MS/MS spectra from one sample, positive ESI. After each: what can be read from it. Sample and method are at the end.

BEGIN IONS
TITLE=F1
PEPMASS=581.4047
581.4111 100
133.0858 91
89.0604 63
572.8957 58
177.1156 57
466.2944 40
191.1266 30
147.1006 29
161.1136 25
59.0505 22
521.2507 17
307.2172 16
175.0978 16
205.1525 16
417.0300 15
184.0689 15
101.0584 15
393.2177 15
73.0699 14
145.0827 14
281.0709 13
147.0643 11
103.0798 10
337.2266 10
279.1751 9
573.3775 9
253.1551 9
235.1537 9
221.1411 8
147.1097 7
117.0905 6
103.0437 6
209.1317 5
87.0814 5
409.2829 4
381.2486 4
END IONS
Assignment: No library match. No formula scored well. By mass alone: 89.0604 C4H9O2+, 59.0505 C3H7O+. Often a marker: 89.0604 (polyethylene glycol unit); isomers are possible. It comes off at 315 s.

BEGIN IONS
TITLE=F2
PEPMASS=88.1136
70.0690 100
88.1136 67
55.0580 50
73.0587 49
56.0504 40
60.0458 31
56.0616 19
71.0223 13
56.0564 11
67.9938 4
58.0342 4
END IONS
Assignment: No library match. No formula scored well. It comes off at 316 s.

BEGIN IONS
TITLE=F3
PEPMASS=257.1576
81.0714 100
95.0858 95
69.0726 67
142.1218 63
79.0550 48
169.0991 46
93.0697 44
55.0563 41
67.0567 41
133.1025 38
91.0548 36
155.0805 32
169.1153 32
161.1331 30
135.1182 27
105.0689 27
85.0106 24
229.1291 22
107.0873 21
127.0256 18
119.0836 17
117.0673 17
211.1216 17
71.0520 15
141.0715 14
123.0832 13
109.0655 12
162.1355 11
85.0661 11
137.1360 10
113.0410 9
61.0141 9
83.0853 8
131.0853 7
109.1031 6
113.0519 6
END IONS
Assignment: Ion formula probably C14H25O2S+. A better scan would help confirm this. It comes off at 317 s.

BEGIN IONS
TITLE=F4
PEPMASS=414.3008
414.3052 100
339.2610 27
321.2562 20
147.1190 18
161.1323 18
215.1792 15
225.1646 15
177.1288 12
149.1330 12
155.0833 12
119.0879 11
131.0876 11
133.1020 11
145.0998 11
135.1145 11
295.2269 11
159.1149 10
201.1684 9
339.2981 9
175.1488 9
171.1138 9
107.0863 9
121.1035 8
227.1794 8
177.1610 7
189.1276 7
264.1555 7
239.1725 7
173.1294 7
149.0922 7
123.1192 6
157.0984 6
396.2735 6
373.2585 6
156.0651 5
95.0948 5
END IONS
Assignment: Ion formula probably C26H40NO3+. It comes off at 317 s.

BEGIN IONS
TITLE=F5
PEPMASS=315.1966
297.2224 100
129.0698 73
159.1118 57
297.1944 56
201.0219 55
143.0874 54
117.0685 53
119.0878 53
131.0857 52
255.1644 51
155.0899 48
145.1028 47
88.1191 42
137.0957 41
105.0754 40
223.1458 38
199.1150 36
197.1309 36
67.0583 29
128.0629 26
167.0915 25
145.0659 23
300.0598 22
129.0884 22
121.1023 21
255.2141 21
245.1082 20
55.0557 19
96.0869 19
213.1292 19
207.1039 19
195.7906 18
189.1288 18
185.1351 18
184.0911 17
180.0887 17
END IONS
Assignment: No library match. No formula scored well. By mass alone: 145.1028 C11H13+, 143.0874 C11H11+, 121.1023 C9H13+, 55.0557 C4H7+. It comes off at 318 s.

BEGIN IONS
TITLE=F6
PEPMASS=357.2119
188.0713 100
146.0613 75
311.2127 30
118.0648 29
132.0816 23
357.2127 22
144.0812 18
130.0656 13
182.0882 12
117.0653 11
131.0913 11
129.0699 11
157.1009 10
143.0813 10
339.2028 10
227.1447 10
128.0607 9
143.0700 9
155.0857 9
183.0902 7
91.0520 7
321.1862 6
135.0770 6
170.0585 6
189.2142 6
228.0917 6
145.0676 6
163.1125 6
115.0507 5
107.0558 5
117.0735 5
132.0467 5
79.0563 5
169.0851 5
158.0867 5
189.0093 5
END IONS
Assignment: Ion formula probably C16H29N4O5+. This spectrum alone may not be enough to confirm it. It comes off at 318 s.

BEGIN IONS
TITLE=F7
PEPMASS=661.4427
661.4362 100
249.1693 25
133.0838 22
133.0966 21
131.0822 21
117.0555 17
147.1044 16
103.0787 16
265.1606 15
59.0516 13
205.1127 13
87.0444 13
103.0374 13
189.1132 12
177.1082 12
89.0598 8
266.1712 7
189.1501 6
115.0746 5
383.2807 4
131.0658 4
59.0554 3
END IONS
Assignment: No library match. No formula scored well. By mass alone: 133.0966 C5H13N2O2+, 117.0555 C5H9O3+, 89.0598 C4H9O2+, 87.0444 C4H7O2+. Often a marker: 89.0598 (polyethylene glycol unit); isomers are possible. It comes off at 318 s.

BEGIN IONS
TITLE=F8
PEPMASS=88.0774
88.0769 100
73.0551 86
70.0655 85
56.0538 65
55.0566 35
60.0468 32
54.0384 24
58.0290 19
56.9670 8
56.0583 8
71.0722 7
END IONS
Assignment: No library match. No formula scored well. Mass differences fit C2H4 to 60.0468. By mass alone: 70.0655 C4H8N+, 58.0290 C2H4NO+. Often a marker: 70.0655 (proline immonium); isomers are possible. It comes off at 319 s.

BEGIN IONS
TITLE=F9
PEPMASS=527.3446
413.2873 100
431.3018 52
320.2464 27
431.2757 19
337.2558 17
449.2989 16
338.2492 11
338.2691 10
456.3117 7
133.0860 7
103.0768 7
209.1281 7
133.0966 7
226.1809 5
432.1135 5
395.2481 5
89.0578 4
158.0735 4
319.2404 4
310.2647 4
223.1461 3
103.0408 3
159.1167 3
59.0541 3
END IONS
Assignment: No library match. No formula scored well. Mass differences fit C6H6 to 449.2989. By mass alone: 133.0966 C5H13N2O2+, 103.0768 C5H11O2+. It comes off at 319 s.

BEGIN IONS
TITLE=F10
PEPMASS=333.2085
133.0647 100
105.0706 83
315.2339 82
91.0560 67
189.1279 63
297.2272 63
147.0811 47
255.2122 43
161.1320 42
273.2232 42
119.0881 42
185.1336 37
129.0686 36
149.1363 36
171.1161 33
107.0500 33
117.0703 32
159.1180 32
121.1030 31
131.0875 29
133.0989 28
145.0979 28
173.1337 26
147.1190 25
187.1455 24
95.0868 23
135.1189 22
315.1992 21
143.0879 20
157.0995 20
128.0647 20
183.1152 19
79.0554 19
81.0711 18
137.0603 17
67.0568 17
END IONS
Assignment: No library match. No formula scored well. Mass differences fit H2O to 315.1992. By mass alone: 173.1337 C13H17+, 159.1180 C12H15+, 121.1030 C9H13+, 117.0703 C9H9+, 105.0706 C8H9+, 95.0868 C7H11+, 81.0711 C6H9+, 79.0554 C6H7+. It comes off at 320 s.

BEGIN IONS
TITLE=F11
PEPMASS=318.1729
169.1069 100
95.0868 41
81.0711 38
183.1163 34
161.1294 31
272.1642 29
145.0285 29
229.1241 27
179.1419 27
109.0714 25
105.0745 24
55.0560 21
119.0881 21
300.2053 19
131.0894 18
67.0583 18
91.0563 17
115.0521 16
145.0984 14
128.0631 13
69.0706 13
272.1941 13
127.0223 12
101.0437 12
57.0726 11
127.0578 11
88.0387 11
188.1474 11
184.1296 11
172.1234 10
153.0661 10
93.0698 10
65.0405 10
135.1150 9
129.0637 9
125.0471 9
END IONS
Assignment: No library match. No formula scored well. By mass alone: 95.0868 C7H11+, 88.0387 C3H6NO2+, 81.0711 C6H9+, 69.0706 C5H9+. It comes off at 321 s.

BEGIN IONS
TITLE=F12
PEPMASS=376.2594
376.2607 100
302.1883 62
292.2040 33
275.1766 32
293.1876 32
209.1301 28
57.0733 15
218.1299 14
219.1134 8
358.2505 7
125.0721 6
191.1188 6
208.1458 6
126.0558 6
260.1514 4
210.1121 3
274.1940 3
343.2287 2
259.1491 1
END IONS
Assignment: Tentatively CC(C)(C)C(=O)Nc1cc(NC(=O)C(C)(C)C)cc(NC(=O)C(C)(C)C)c1 (C21H33N3O3, [M+H]+). Likely class: Benzene and substituted derivatives. It comes off at 323 s.
Chance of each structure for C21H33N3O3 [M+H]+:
- 0.69 CC(C)(C)C(=O)Nc1cc(NC(=O)C(C)(C)C)cc(NC(=O)C(C)(C)C)c1
- 0.31 something else

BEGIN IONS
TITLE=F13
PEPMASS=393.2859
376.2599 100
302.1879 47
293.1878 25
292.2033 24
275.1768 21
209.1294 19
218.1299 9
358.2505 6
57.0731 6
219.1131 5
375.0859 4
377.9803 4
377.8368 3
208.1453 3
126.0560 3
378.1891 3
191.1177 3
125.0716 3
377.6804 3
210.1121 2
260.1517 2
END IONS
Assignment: Tentatively CC(C)(C)C(=O)Nc1cc(NC(=O)C(C)(C)C)cc(NC(=O)C(C)(C)C)c1 (C21H33N3O3, [M+NH4]+). Likely class: Benzene and substituted derivatives. It comes off at 323 s.
Chance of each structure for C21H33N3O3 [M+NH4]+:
- 0.62 CC(C)(C)C(=O)Nc1cc(NC(=O)C(C)(C)C)cc(NC(=O)C(C)(C)C)c1
- 0.05 N-[3,5-bis(2-methylbutanoylamino)phenyl]-2-methylbutanamide, CCC(C)C(=O)Nc1cc(NC(=O)C(C)CC)cc(NC(=O)C(C)CC)c1
- 0.33 something else

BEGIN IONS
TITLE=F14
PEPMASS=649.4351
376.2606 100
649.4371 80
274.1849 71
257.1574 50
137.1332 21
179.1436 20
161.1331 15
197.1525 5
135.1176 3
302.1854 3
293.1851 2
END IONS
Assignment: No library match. No formula scored well. By mass alone: 161.1331 C12H17+, 137.1332 C10H17+. It comes off at 324 s.

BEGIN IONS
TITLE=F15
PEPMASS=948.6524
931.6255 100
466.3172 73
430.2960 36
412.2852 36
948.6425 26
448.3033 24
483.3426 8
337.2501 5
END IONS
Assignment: Tentatively glycocholic acid, CC(CCC(=O)NCC(=O)O)C1CCC2C3C(O)CC4CC(O)CCC4(C)C3CC(O)C12C (C26H43NO6, [2M+NH4]+). This ion alone may not settle the call. It comes off at 325 s.

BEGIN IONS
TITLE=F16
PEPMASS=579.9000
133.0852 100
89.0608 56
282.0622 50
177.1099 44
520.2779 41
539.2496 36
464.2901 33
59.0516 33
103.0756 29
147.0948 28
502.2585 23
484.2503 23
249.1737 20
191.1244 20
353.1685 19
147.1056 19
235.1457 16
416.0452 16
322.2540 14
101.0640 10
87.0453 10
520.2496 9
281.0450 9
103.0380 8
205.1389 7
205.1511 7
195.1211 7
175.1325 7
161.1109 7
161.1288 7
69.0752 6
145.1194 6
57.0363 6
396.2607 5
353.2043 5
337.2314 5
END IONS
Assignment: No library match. No formula scored well. By mass alone: 89.0608 C4H9O2+, 87.0453 C4H7O2+. Often a marker: 89.0608 (polyethylene glycol unit); isomers are possible. It comes off at 328 s.

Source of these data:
Species: Homo sapiens
Acquired on: Q-Tof Premier
Study design: Serum metabolomics of human samples analysed by LC-MS on a Q-Tof Premier.
Material: serum
Method: Q-Tof Premier
Data set: serum metabolomics
Accession: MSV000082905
